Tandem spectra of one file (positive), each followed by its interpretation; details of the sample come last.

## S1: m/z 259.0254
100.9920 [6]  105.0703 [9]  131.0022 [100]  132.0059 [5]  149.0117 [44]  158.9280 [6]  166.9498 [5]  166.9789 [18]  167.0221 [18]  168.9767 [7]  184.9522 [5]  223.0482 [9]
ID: Likely metal adduct ion. Estimated probability 0.82. It comes off at 280 s.

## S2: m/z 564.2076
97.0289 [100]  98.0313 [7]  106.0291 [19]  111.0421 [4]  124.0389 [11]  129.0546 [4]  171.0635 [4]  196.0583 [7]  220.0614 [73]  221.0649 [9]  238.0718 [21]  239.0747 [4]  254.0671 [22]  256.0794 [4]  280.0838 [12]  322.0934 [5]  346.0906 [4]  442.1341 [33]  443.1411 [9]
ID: Tentative composition C27H34NO12+. Estimated probability 0.62. It comes off at 292 s.
Assigned peaks: 97.0289 C5H5O2+; 106.0291 C6H4NO+; 124.0389 C6H6NO2+; 220.0614 C11H10NO4+; 238.0718 C11H12NO5+; 322.0934 C15H16NO7+; 442.1341 C19H24NO11+ (loss of C8H10O)

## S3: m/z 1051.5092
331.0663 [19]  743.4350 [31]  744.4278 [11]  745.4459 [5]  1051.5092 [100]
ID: Ion C51H80NaO21+, likely [M+Na]+ of C51H80O21; structure open. Estimated probability 0.84. It comes off at 309 s.
Assigned peaks: 331.0663 C13H15O10+; 1051.5092 C51H80NaO21+ (precursor)

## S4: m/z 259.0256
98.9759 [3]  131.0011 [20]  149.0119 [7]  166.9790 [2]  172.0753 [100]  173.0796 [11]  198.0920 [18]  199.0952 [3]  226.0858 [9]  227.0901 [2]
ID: Likely metal adduct ion. A better scan would help confirm this. Estimated probability 0.81. It comes off at 316 s.

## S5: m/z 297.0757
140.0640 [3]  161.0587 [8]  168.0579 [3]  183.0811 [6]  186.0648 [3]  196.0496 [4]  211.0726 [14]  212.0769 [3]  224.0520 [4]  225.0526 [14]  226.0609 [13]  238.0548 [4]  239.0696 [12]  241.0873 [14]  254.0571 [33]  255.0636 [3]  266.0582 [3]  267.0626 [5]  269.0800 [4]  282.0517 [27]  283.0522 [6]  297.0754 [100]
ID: Tentative composition C17H13O5+. Another ion of the same compound would help confirm this. It comes off at 333 s.

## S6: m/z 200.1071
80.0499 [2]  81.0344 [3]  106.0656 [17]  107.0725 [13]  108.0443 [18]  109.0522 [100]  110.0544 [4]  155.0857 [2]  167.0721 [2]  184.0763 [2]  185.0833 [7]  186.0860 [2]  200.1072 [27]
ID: [M+H]+ of C13H13NO; a weak lead is 3-(4-methylanilino)phenol, Cc1ccc(Nc2cccc(O)c2)cc1 or something close to it. Class: Benzene and substituted derivatives. Estimated probability 0.51. It comes off at 341 s.
Assigned peaks: 106.0656 C7H8N+ (loss of C6H6O); 107.0725 C7H9N+•; 108.0443 C6H6NO+ (loss of C7H8); 109.0522 C6H7NO+•; 200.1072 C13H14NO+ (precursor)

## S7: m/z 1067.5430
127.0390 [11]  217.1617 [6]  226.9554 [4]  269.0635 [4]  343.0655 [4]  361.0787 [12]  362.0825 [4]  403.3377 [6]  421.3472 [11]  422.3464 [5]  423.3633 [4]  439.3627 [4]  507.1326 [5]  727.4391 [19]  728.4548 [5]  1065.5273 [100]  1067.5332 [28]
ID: Tentative composition C52H84NaO21+. Another ion of the same compound would help confirm this. It comes off at 347 s.

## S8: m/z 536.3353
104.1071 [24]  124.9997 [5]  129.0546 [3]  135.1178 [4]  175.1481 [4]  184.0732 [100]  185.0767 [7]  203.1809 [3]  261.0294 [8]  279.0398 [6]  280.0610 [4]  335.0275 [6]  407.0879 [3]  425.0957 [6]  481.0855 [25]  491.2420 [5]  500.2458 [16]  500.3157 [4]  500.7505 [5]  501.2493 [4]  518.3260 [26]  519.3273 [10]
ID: Probably PC 18:1, C26H50NO8P, as [M+H]+. Estimated probability 0.79. It comes off at 350 s.
Assigned peaks: 104.1071 C5H14NO+; 124.9997 C2H6O4P+; 184.0732 C5H15NO4P+; 518.3260 C26H49NO7P+ (loss of H2O)

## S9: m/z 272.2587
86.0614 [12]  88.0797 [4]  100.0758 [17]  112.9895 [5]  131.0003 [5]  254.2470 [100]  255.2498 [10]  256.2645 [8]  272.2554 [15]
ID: Ion C16H34NO2+, likely [M+H]+ of C16H33NO2; structure open. Estimated probability 0.80. It comes off at 358 s.
Assigned peaks: 100.0758 C5H10NO+ (loss of C11H24O); 254.2470 C16H32NO+ (loss of H2O); 272.2554 C16H34NO2+ (precursor)
Candidates for C16H33NO2 [M+H]+, with the chance of each: 11% CCCCCCCCCCCCN1CCOC(O)C1 (in silico); 89% not listed

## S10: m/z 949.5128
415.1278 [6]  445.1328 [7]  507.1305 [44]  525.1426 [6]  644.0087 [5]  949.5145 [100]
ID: [M+Na]+ of C48H78O17; probably CC1OC(OC2C(OC3C(OC4CCC5(C)C(CCC6(C)C5CC=C5C7CC(C)(C)CC(O)C7(C)CCC56C)C4(C)C)OC(C(=O)O)C(O)C3O)OC(CO)C(O)C2O)C(O)C(O)C1O or a near isomer. Estimated probability 0.77. It comes off at 360 s.
Candidates for C48H78O17 [M+Na]+, with the chance of each: 77% CC1OC(OC2C(OC3C(OC4CCC5(C)C(CCC6(C)C5CC=C5C7CC(C)(C)CC(O)C7(C)CCC56C)C4(C)C)OC(C(=O)O)C(O)C3O)OC(CO)C(O)C2O)C(O)C(O)C1O; 23% not listed

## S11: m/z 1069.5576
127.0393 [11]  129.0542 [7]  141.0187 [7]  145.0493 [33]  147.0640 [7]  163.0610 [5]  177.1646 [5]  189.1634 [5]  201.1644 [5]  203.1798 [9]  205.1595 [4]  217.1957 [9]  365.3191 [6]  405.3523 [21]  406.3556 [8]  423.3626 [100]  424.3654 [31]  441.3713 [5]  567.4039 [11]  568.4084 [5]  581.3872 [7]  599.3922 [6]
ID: [M+H]+ of C54H84O21; probably Soyasaponin bg, CC1=C(O)C(=O)CC(OC2CC(C)(C)CC3C4=CCC5C6(C)CCC(OC7OC(C(=O)O)C(O)C(O)C7OC7OC(CO)C(O)C(O)C7OC7OC(C)C(O)C(O)C7O)C(C)(CO)C6CCC5(C)C4(C)CCC23C)O1 or a near isomer. Estimated probability 0.72. It comes off at 368 s.
Assigned peaks: 127.0393 C6H7O3+; 129.0542 C6H9O3+; 141.0187 C6H5O4+; 145.0493 C6H9O4+; 163.0610 C6H11O5+; 177.1646 C13H21+; 189.1634 C14H21+; 201.1644 C15H21+; 203.1798 C15H23+; 217.1957 C16H25+; 365.3191 C27H41+; 405.3523 C30H45+; 423.3626 C30H47O+; 441.3713 C30H49O2+; 599.3922 C36H55O7+
Candidates for C54H84O21 [M+H]+, with the chance of each: 72% Soyasaponin bg, CC1=C(O)C(=O)CC(OC2CC(C)(C)CC3C4=CCC5C6(C)CCC(OC7OC(C(=O)O)C(O)C(O)C7OC7OC(CO)C(O)C(O)C7OC7OC(C)C(O)C(O)C7O)C(C)(CO)C6CCC5(C)C4(C)CCC23C)O1; 28% not listed

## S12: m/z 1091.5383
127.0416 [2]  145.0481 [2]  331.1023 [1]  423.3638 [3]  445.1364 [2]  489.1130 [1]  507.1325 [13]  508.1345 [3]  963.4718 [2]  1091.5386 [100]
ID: [M+Na]+ of C54H84O21; probably Soyasaponin bg, CC1=C(O)C(=O)CC(OC2CC(C)(C)CC3C4=CCC5C6(C)CCC(OC7OC(C(=O)O)C(O)C(O)C7OC7OC(CO)C(O)C(O)C7OC7OC(C)C(O)C(O)C7O)C(C)(CO)C6CCC5(C)C4(C)CCC23C)O1 or a near isomer. Estimated probability 0.73. It comes off at 368 s.
Assigned peaks: 331.1023 C14H19O9+; 423.3638 C30H47O+; 1091.5386 C54H84NaO21+ (precursor)
Candidates for C54H84O21 [M+Na]+, with the chance of each: 73% Soyasaponin bg, CC1=C(O)C(=O)CC(OC2CC(C)(C)CC3C4=CCC5C6(C)CCC(OC7OC(C(=O)O)C(O)C(O)C7OC7OC(CO)C(O)C(O)C7OC7OC(C)C(O)C(O)C7O)C(C)(CO)C6CCC5(C)C4(C)CCC23C)O1; 27% not listed

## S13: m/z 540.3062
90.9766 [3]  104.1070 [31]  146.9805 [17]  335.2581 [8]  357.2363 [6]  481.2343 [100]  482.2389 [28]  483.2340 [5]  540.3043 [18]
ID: Ion C26H48NNaO7P+, likely [M+Na]+ of C26H48NO7P; structure open. Class: Glycerophospholipids. Estimated probability 0.97. It comes off at 392 s.
Assigned peaks: 104.1070 C5H14NO+; 335.2581 C21H35O3+; 481.2343 C23H39NaO7P+ (loss of C3H9N); 540.3043 C26H48NNaO7P+ (precursor)

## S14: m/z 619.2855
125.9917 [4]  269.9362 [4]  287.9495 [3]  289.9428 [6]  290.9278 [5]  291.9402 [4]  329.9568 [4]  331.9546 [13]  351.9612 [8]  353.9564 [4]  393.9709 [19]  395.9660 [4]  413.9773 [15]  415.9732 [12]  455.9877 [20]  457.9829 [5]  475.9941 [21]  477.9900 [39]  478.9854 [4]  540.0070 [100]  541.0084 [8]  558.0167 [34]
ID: Composition C27H49NaO12P+; not identified further. A better scan would help confirm this. Much of the strong signal is not assigned to this ion. It comes off at 393 s.

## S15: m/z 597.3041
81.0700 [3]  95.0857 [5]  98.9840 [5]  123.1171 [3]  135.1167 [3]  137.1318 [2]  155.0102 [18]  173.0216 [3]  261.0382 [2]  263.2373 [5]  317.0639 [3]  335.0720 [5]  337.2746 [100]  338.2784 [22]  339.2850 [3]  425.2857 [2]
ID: Tentatively the lipid LPI 18:2 (C27H49O12P, [M+H]+). Estimated probability 0.67. It comes off at 397 s.
Assigned peaks: 95.0857 C7H11+; 98.9840 H4O4P+; 155.0102 C3H8O5P+; 263.2373 C18H31O+; 337.2746 C21H37O3+

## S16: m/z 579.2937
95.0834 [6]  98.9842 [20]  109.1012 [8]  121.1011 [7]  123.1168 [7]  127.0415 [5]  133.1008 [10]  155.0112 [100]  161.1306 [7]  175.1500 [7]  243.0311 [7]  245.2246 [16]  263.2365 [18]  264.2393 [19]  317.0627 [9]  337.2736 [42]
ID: Tentative composition C27H48O11P+. Class: Glycerophospholipids. Estimated probability 0.80. It comes off at 398 s.
Assigned peaks: 98.9842 H4O4P+; 109.1012 C8H13+; 121.1011 C9H13+; 123.1168 C9H15+; 133.1008 C10H13+; 155.0112 C3H8O5P+; 263.2365 C18H31O+; 317.0627 C9H18O10P+; 337.2736 C21H37O3+

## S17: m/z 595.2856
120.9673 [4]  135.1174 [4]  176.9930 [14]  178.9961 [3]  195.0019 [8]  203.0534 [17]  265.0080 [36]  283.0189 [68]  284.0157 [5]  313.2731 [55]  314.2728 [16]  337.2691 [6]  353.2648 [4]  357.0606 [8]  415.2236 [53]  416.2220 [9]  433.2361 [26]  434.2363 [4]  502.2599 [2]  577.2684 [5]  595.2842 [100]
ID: Probably LPI 16:0, C25H49O12P, as [M+Na]+. Estimated probability 0.83. It comes off at 409 s.
Assigned peaks: 135.1174 C10H15+; 176.9930 C3H7NaO5P+; 195.0019 C3H9NaO6P+; 203.0534 C6H12NaO6+; 265.0080 C6H11NaO8P+; 283.0189 C6H13NaO9P+; 313.2731 C19H37O3+; 353.2648 C19H38NaO4+; 415.2236 C19H37NaO6P+ (loss of C6H12O6); 433.2361 C21H38O7P+ (loss of C4H11NaO5); 595.2842 C25H49NaO12P+ (precursor)

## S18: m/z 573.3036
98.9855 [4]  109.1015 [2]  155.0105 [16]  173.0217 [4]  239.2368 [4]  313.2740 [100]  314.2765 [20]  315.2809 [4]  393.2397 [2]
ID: Probably LPI 16:0, C25H49O12P, as [M+H]+. Estimated probability 0.90. It comes off at 409 s.
Assigned peaks: 155.0105 C3H8O5P+; 173.0217 C3H10O6P+; 313.2740 C19H37O3+

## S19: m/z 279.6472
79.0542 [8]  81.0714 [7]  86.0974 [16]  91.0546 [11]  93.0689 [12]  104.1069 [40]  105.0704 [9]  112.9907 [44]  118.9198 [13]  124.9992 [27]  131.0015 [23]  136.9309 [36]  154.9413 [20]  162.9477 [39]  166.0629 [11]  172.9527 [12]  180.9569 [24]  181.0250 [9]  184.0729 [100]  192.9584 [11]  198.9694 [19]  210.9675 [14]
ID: Likely inorganic or metal-containing ion. A better scan would help confirm this. Estimated probability 0.78. It comes off at 411 s.

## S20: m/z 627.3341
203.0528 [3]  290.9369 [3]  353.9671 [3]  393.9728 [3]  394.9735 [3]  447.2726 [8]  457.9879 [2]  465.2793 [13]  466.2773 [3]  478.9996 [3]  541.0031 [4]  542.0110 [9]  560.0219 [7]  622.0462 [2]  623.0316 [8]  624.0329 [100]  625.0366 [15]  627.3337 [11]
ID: Ion C30H52NaO12+, likely [M+Na]+ of C30H52O12; structure open. Much of the strong signal is not assigned to this ion. It comes off at 419 s.

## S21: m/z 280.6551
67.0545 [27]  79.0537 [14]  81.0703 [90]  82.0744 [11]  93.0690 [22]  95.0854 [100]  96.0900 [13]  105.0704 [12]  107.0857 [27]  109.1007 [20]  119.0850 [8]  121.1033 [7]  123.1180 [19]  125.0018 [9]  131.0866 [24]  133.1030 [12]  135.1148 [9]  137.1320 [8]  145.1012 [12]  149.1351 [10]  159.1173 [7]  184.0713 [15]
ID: Likely inorganic or metal-containing ion. A better scan would help confirm this. Estimated probability 0.78. It comes off at 427 s.

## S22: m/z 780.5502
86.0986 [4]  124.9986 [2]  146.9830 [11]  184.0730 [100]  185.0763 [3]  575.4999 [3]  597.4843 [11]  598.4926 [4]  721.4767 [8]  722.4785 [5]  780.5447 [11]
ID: Tentative composition C42H80NNaO8P+. Estimated probability 0.62. It comes off at 445 s.
Assigned peaks: 721.4767 C39H71NaO8P+ (loss of C3H9N); 780.5447 C42H80NNaO8P+ (precursor)

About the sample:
Source given for the study: food metagenome
Instrument: maXis
Study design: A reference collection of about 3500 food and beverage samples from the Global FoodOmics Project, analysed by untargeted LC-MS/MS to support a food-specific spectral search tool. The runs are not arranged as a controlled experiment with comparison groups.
Material: food and beverage
Extract: ethanol
Method: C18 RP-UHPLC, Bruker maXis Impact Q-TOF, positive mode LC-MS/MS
Study: Global Foodomics dataset 3500
